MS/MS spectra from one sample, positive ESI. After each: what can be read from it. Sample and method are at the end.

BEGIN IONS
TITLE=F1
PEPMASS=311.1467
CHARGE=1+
80.0237 3
97.0649 8 C6H9O+
99.0442 4 C5H7O2+
107.0852 4 C8H11+
111.0802 3
115.0754 3 C6H11O2+
121.0627 8 C6H10NaO+
123.0418 74
123.0805 7
125.0207 7 C4H6NaO3+
133.0791 3
137.0575 19 C6H10NaO2+
138.0650 4
139.0750 4 C8H11O2+
163.0740 3 C8H12NaO2+
165.0525 3 C7H10NaO3+
165.0899 3
175.0344 3
177.0893 3 C9H14NaO2+
179.0679 21 C8H12NaO3+
181.0840 35 C8H14NaO3+
193.0838 18 C9H14NaO3+
195.0996 8 C9H16NaO3+
197.0785 4 C8H14NaO4+
219.0912 14
221.1156 4 C11H18NaO3+ (C3H6O3 lost)
223.0926 5
237.1107 61 C11H18NaO4+ (C3H6O2 lost)
242.1063 4
251.1249 3 C12H20NaO4+ (C2H4O2 lost)
253.1051 8 C11H18NaO5+ (C3H6O lost)
253.1413 11 C12H22NaO4+ (C2H2O2 lost)
265.0982 5
279.1198 3 C13H20NaO5+ (CH4O lost)
293.1346 3
311.1465 100 C14H24NaO6+ (precursor)
END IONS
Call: C14H24NaO6+; most likely C14H24O6 as [M+Na]+. No structure assigned. Observed at 525 s.

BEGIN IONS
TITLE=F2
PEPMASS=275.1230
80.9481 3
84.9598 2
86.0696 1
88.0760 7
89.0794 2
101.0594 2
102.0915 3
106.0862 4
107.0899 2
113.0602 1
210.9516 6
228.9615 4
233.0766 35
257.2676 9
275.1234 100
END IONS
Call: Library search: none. No confident formula. Losses from the precursor: C3H6 to 233.0766. Low-mass fragments fit 106.0862 C4H12NO2+, 102.0915 C5H12NO+, 88.0760 C4H10NO+. Observed at 528 s.

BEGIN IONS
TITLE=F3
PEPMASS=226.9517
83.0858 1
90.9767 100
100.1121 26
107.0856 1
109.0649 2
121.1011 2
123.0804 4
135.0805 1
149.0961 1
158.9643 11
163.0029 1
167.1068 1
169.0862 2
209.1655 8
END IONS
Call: Probably not a sample metabolite as such: salt cluster ion, C3H3O6Na4+. Observed at 505 s.

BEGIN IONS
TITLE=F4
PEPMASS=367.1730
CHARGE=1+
97.0649 7 C6H9O+
100.9081 6
109.0643 6 C7H9O+
121.0623 21 C6H10NaO+
123.0416 81
123.0807 14
124.1373 6
125.0210 8 C4H6NaO3+
137.0572 54 C6H10NaO2+
164.0809 9
165.0526 11 C7H10NaO3+
177.0888 8 C9H14NaO2+
179.0680 41 C8H12NaO3+
181.0837 14 C8H14NaO3+
193.0833 17 C9H14NaO3+
195.0995 10 C9H16NaO3+
207.9872 6
209.0782 11 C9H14NaO4+
232.2258 6
235.1308 13 C12H20NaO3+
237.1102 100 C11H18NaO4+
253.1036 11
277.1401 9
293.1366 17 C14H22NaO5+ (C3H6O2 lost)
299.1237 12
307.1511 10 C15H24NaO5+ (C2H4O2 lost)
309.1671 13 C15H26NaO5+ (C2H2O2 lost)
367.1727 85 C17H28NaO7+ (precursor)
END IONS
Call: C17H28NaO7+; most likely C17H28O7 as [M+Na]+. No structure assigned. Observed at 505 s.

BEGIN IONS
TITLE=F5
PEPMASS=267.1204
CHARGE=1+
91.0543 9 C7H7+
95.0856 3 C7H11+
98.9842 5
107.0855 3 C8H11+
107.9079 2
109.0650 8 C7H9O+
109.1018 3 C8H13+
113.0594 3 C6H9O2+
121.1014 6 C9H13+
123.0418 10
123.0807 12
137.0578 6 C6H10NaO2+
137.0961 3 C9H13O+
145.1012 5 C11H13+
161.0950 4
163.0739 4 C8H12NaO2+
163.1120 3 C11H15O+
169.0856 6 C9H13O3+ (C3H7NaO2 lost)
175.1484 3
179.0680 9 C8H12NaO3+ (C4H8O2 lost)
179.1051 10 C9H16NaO2+ (C3H4O3 lost)
181.0845 4 C8H14NaO3+ (C4H6O2 lost)
193.0837 11 C9H14NaO3+ (C3H6O2 lost)
207.0999 4 C10H16NaO3+ (C2H4O2 lost)
209.0786 28 C9H14NaO4+ (C3H6O lost)
209.1170 8 C12H17O3+ (H3NaO2 lost)
224.1375 3
226.1227 9
249.1481 3
259.1505 3
267.1205 100 C12H20NaO5+ (precursor)
END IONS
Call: C12H20NaO5+; most likely C12H20O5 as [M+Na]+. No structure assigned. Observed at 541 s.

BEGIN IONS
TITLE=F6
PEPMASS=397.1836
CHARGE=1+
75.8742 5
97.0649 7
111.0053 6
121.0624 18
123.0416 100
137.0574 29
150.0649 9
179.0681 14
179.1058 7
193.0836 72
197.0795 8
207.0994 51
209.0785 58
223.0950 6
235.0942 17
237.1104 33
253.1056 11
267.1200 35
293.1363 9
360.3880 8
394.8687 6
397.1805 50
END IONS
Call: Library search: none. Ranked ion formulas (unconfirmed): C18H30NaO8+ (88% of fragment height). Low-mass fragments fit 97.0649 C6H9O+. Observed at 511 s.

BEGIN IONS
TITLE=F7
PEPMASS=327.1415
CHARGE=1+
80.9481 9
95.0857 9 C7H11+
97.0648 13 C6H9O+
99.0442 8 C5H7O2+
109.0644 7 C7H9O+
109.1011 8 C8H13+
121.0626 43 C6H10NaO+
123.0417 100
123.0806 17
125.0212 20 C4H6NaO3+
137.0572 99 C6H10NaO2+
137.0958 7 C9H13O+
139.0733 12 C6H12NaO2+
139.1126 7 C9H15O+
165.0515 6 C7H10NaO3+
179.0676 13 C8H12NaO3+
181.0834 8 C8H14NaO3+
191.0264 8
195.0992 6 C9H16NaO3+
197.0785 77 C8H14NaO4+
197.1149 7 C9H18NaO3+
198.2201 6
199.9679 5
213.1833 7
223.0948 11 C10H16NaO4+
224.9166 6
234.2767 7
253.1052 18 C11H18NaO5+ (C3H6O2 lost)
253.1419 9 C12H22NaO4+ (C2H2O3 lost)
262.9262 9
269.1361 10 C12H22NaO5+ (C2H2O2 lost)
327.1413 52 C14H24NaO7+ (precursor)
END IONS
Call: C14H24NaO7+; most likely C14H24O7 as [M+Na]+. No structure assigned. Observed at 537 s.

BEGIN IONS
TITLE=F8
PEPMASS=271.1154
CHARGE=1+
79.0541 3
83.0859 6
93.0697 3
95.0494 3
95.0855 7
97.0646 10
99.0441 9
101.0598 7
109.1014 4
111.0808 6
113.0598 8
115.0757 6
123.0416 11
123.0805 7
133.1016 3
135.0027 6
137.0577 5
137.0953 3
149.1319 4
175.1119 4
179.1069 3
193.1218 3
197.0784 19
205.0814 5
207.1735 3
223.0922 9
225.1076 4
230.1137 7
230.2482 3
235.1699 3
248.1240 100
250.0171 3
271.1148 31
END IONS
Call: Tentative composition C11H20NaO6+. This scan alone may not settle the call. Observed at 526 s.

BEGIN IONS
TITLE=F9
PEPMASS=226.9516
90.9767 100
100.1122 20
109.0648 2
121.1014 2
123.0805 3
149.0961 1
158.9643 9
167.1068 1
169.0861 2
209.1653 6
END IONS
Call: Reads as inorganic or metal-containing ion. Observed at 545 s.

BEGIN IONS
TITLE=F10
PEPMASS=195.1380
79.0546 4 C6H7+
81.0701 15 C6H9+
83.0857 10 C6H11+
89.0598 18
93.0699 12 C7H9+
95.0855 35 C7H11+
99.0808 5 C6H11O+ (C6H8O lost)
107.0856 29 C8H11+ (C4H8O2 lost)
109.0650 3
109.1013 29 C8H13+ (C4H6O2 lost)
109.9586 3
111.0805 14 C7H11O+ (C5H8O lost)
113.0963 8 C7H13O+ (C5H6O lost)
119.0855 4
121.1012 45 C9H13+ (C3H6O2 lost)
123.0804 3
123.1168 4 C9H15+ (C3H4O2 lost)
125.0965 8 C8H13O+ (C4H6O lost)
135.0441 11
135.0807 3
135.1164 11 C10H15+ (C2H4O2 lost)
136.0474 23
137.0596 3
137.0960 15 C9H13O+ (C3H6O lost)
137.1325 12 C10H17+ (C2H2O2 lost)
139.0757 5 C8H11O2+ (C4H8 lost)
149.1328 19 C11H17+ (CH2O2 lost)
151.1479 3
153.0914 8 C9H13O2+ (C3H6 lost)
153.1279 4
159.1174 5 C12H15+ (2 H2O lost)
167.1433 9 C11H19O+ (CO lost)
177.0901 4
177.1287 5
177.1639 100
195.1385 9 C12H19O2+ (precursor)
END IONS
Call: C12H19O2+; most likely C12H18O2 as [M+H]+. No structure assigned. Observed at 508 s.

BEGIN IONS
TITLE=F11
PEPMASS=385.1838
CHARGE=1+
75.0374 5
77.8729 5
97.0650 7 C6H9O+
122.0517 6
123.0418 100
123.0804 9
125.0212 9 C4H6NaO3+
135.0780 7 C7H12NaO+
137.0573 48 C6H10NaO2+
140.0677 6
177.0885 12 C9H14NaO2+
179.0680 17 C8H12NaO3+
181.0838 14 C8H14NaO3+
193.0837 12 C9H14NaO3+
195.0994 8 C9H16NaO3+
197.0785 33 C8H14NaO4+
211.0927 8
219.9233 7
237.1096 43 C11H18NaO4+
253.1047 6 C11H18NaO5+
255.1204 23 C11H20NaO5+
293.1377 10 C16H21O5+ (CH9NaO3 lost)
311.1471 29 C14H24NaO6+ (C3H6O2 lost)
316.1440 6
320.9331 7
385.1816 62 C17H30NaO8+ (precursor)
END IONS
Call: Tentative composition C17H30NaO8+. Observed at 498 s.

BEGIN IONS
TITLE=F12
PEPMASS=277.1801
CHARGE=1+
84.9601 1
123.0428 1
171.1381 2
177.1275 1
179.1067 14 C11H15O2+ (C6H10O lost)
212.9465 1
219.1370 2
230.9565 2
235.1695 100 C15H23O2+ (C2H2O lost)
277.1800 76 C17H25O3+ (precursor)
END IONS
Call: C17H25O3+; most likely C17H24O3 as [M+H]+. No structure assigned. Observed at 543 s.
Possible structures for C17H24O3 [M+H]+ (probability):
(3,6-ditert-butyl-2-formylphenyl) acetate, CC(=O)Oc1c(C(C)(C)C)ccc(C(C)(C)C)c1C=O: 9%
(2,6-ditert-butyl-4-formylphenyl) acetate, CC(=O)Oc1c(C(C)(C)C)cc(C=O)cc1C(C)(C)C: 4%
CC(=O)OC=C1C=C(C(C)(C)C)C(=O)C(C(C)(C)C)=C1: 3%
other: 84%

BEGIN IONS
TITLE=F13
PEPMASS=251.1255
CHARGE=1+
97.0648 3
107.0855 1
109.0648 3 C7H9O+
113.0603 2
119.0859 3 C9H11+
121.1016 4 C9H13+
123.0424 3
123.0804 16
128.0358 2
133.1014 2
145.1014 3 C11H13+
147.1170 4 C11H15+
159.1171 5 C12H15+ (H5NaO4 lost)
165.0894 1
187.0280 2
187.1485 2
191.0684 1
191.1429 3
193.0836 69 C9H14NaO3+ (C3H6O lost)
193.1193 2
204.9580 3
205.0842 2
233.1163 2
233.1538 2
251.1256 100 C12H20NaO4+ (precursor)
END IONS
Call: C12H20NaO4+; most likely C12H20O4 as [M+Na]+. No structure assigned. Observed at 504 s.

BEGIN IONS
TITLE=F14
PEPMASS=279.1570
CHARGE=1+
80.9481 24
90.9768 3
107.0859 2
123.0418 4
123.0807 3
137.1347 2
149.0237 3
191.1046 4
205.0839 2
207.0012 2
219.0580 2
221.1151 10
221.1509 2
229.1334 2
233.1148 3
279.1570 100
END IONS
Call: Tentative composition C14H24NaO4+. Observed at 518 s.

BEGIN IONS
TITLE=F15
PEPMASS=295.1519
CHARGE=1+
90.9768 93
93.0702 2
97.0650 3
100.0567 2
107.0859 3
109.0650 3
123.0419 37
123.0802 8
125.0950 2
137.0577 8 C6H10NaO2+
137.0958 3
158.9644 41
165.0519 3
168.1456 2
170.8517 2
177.0886 4
179.0682 39 C8H12NaO3+
179.1044 5 C9H16NaO2+
181.0845 11 C8H14NaO3+
195.0994 33 C9H16NaO3+
207.0985 6 C10H16NaO3+ (C4H8O2 lost)
207.1345 2
221.1160 6 C11H18NaO3+ (C3H6O2 lost)
223.0947 4 C10H16NaO4+ (C4H8O lost)
226.9512 7
235.1311 5 C12H20NaO3+ (C2H4O2 lost)
237.1101 90 C11H18NaO4+ (C3H6O lost)
295.1517 100 C14H24NaO5+ (precursor)
END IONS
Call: Tentative composition C14H24NaO5+. Observed at 497 s.

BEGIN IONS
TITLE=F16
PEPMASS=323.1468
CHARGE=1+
97.0651 2 C6H9O+
119.9793 2
121.0624 2 C6H10NaO+
123.0420 7
123.0809 3
135.0435 2 C8H7O2+
135.0795 2
137.0582 2 C6H10NaO2+
177.0893 4 C9H14NaO2+
179.0692 2
191.0678 3 C9H12NaO3+
193.0844 4 C9H14NaO3+
209.0789 7 C9H14NaO4+
219.1016 2 C13H15O3+
223.0944 2 C10H16NaO4+
235.1306 12 C12H20NaO3+ (C3H4O3 lost)
237.1107 4 C11H18NaO4+ (C4H6O2 lost)
247.8968 2
265.1051 21 C12H18NaO5+ (C3H6O lost)
274.0952 2
323.1475 100 C15H24NaO6+ (precursor)
END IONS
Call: C15H24NaO6+; most likely C15H24O6 as [M+Na]+. No structure assigned. Observed at 497 s.

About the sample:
Source given for the study: Coral
Mass spectrometer: Q Exactive
Title: Coral Organelles
